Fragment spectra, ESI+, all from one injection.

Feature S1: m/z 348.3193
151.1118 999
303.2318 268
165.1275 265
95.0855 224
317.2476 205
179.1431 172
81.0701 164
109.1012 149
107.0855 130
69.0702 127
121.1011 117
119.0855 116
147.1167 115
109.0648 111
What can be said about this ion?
Low-mass fragments fit 147.1167 C11H15+, 121.1011 C9H13+, 119.0855 C9H11+, 109.1012 C8H13+, 109.0648 C7H9O+, 107.0855 C8H11+, 95.0855 C7H11+, 81.0701 C6H9+, 69.0702 C5H9+. Eluted at 7.8 min.

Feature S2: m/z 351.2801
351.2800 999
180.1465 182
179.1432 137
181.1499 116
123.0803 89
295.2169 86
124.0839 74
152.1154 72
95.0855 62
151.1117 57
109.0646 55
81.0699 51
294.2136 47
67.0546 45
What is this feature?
Mass differences fit C4H8 to 295.2169. Low-mass fragments fit 151.1117 C10H15O+, 123.0803 C8H11O+, 109.0646 C7H9O+, 95.0855 C7H11+, 81.0699 C6H9+, 67.0546 C5H7+. Eluted at 7.9 min.

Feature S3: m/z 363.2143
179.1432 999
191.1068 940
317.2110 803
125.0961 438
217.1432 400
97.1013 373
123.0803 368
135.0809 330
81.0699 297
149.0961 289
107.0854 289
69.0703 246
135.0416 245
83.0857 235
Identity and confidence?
Low-mass fragments fit 149.0961 C10H13O+, 135.0809 C9H11O+, 125.0961 C8H13O+, 123.0803 C8H11O+, 107.0854 C8H11+, 97.1013 C7H13+, 83.0857 C6H11+, 81.0699 C6H9+, 69.0703 C5H9+. Eluted at 7.9 min.

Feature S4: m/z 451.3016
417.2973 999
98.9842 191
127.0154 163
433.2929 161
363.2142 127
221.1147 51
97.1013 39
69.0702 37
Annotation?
Formula candidates: C24H44NaO6+ (95% of fragment height). Eluted at 7.9 min.

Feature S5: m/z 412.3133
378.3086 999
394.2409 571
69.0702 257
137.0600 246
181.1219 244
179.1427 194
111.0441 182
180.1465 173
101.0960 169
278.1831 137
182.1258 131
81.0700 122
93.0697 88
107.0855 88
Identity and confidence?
Low-mass fragments fit 137.0600 C8H9O2+, 111.0441 C6H7O2+, 107.0855 C8H11+, 101.0960 C6H13O+, 93.0697 C7H9+, 81.0700 C6H9+, 69.0702 C5H9+. Eluted at 7.9 min.

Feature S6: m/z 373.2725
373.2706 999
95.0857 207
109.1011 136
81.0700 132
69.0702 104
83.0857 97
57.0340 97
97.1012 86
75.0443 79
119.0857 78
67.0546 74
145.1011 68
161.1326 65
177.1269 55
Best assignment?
Low-mass fragments fit 161.1326 C12H17+, 145.1011 C11H13+, 119.0857 C9H11+, 109.1011 C8H13+, 97.1012 C7H13+, 95.0857 C7H11+, 83.0857 C6H11+, 81.0700 C6H9+, 75.0443 C3H7O2+, 69.0702 C5H9+, 67.0546 C5H7+, 57.0340 C3H5O+. Formula candidates: C24H37O3+ (96% of fragment height). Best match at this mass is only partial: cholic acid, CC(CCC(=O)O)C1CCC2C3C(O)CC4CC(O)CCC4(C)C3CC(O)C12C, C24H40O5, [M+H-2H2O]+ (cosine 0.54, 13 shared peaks). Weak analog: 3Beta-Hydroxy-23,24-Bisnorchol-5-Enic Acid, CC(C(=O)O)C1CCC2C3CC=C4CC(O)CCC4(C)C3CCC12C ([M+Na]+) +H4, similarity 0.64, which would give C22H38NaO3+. Eluted at 7.9 min.

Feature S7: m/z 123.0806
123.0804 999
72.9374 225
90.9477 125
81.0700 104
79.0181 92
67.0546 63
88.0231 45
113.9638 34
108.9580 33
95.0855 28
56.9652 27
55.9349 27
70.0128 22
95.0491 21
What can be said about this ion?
Likely formula C8H10O ([M+H]+, ion C8H11O+). Eluted at 8.0 min.

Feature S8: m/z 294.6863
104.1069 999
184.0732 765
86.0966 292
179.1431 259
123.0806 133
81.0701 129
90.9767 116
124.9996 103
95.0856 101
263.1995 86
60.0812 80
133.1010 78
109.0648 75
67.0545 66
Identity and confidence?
Low-mass fragments fit 86.0966 C5H12N+, 81.0701 C6H9+, 67.0545 C5H7+, 60.0812 C3H10N+. Eluted at 8.0 min.

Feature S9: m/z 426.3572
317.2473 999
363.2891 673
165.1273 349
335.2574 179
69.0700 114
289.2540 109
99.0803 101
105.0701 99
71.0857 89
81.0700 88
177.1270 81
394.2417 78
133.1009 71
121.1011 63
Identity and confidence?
Low-mass fragments fit 165.1273 C11H17O+, 133.1009 C10H13+, 121.1011 C9H13+, 105.0701 C8H9+, 99.0803 C6H11O+, 81.0700 C6H9+, 71.0857 C5H11+, 69.0700 C5H9+. Formula candidates: C25H48NO4+ (65% of fragment height). Eluted at 8.1 min.

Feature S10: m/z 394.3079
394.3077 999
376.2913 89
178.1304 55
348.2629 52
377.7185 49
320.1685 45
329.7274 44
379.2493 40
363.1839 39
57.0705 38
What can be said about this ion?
The ion is C25H41NNaO+. This ion alone may not settle the call. Eluted at 8.2 min.

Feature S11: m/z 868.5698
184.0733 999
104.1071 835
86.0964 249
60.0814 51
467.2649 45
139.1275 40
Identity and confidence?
Low-mass fragments fit 104.1071 C5H14NO+, 86.0964 C5H12N+. Often a marker: 104.1071 (choline); isomers are possible. Eluted at 8.3 min.

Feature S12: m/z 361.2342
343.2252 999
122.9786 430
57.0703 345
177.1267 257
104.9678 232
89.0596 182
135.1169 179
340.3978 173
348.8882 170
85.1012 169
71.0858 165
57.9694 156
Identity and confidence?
Low-mass fragments fit 135.1169 C10H15+, 89.0596 C4H9O2+, 85.1012 C6H13+, 71.0858 C5H11+, 57.0703 C4H9+. Often a marker: 89.0596 (polyethylene glycol unit); isomers are possible. Eluted at 8.4 min.

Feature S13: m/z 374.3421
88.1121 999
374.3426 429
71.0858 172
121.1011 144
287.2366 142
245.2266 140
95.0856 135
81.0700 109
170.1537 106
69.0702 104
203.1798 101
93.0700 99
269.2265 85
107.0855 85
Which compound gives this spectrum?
[M+H]+ of C25H43NO; a weak lead is N-butylhenicosa-5,8,11,14-tetraenamide, CCCCCCC=CCC=CCC=CCC=CCCCC(=O)NCCCC or something close to it. Eluted at 8.5 min.
Peaks:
69.0702 C5H9+
71.0858 C5H11+
81.0700 C6H9+
88.1121 C5H14N+
93.0700 C7H9+
95.0856 C7H11+
107.0855 C8H11+
121.1011 C9H13+
170.1537 C10H20NO+
203.1798 C15H23+
245.2266 C18H29+
287.2366 C20H31O+
374.3426 C25H44NO+ (precursor)
Structure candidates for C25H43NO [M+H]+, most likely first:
amylamine-C20:4, CCCCCC=CCC=CCC=CCC=CCCCC(=O)NCCCCC 30%
N-butylhenicosa-5,8,11,14-tetraenamide, CCCCCCC=CCC=CCC=CCC=CCCCC(=O)NCCCC 4%
N-(2-methylbutan-2-yl)icosa-5,8,11,14-tetraenamide, CCCCCC=CCC=CCC=CCC=CCCCC(=O)NC(C)(C)CC 3%
not listed 63%

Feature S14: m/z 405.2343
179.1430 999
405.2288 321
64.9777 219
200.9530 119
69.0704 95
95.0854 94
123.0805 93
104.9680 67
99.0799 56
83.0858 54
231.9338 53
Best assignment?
Low-mass fragments fit 123.0805 C8H11O+, 95.0854 C7H11+, 83.0858 C6H11+, 69.0704 C5H9+. Formula candidates: C17H33N4O7+ (65% of fragment height). Eluted at 8.8 min.

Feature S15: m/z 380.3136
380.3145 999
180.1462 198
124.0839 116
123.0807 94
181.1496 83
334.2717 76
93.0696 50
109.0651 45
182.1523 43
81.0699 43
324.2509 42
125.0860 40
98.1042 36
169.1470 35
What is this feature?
Mass differences fit C2H6O to 334.2717, C4H8 to 324.2509. Low-mass fragments fit 123.0807 C8H11O+, 109.0651 C7H9O+, 93.0696 C7H9+, 81.0699 C6H9+. Eluted at 9.2 min.

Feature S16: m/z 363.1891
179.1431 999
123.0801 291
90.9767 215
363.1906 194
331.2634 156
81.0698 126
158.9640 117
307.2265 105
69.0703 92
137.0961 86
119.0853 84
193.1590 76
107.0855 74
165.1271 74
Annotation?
Low-mass fragments fit 165.1271 C11H17O+, 137.0961 C9H13O+, 123.0801 C8H11O+, 119.0853 C9H11+, 107.0855 C8H11+, 81.0698 C6H9+, 69.0703 C5H9+. Eluted at 9.3 min.

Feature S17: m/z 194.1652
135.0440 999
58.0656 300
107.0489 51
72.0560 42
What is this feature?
Low-mass fragments fit 58.0656 C3H8N+. Eluted at 11.9 min.

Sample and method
Source given for the study: environmental samples
Mass spectrometer: Q Exactive
Method: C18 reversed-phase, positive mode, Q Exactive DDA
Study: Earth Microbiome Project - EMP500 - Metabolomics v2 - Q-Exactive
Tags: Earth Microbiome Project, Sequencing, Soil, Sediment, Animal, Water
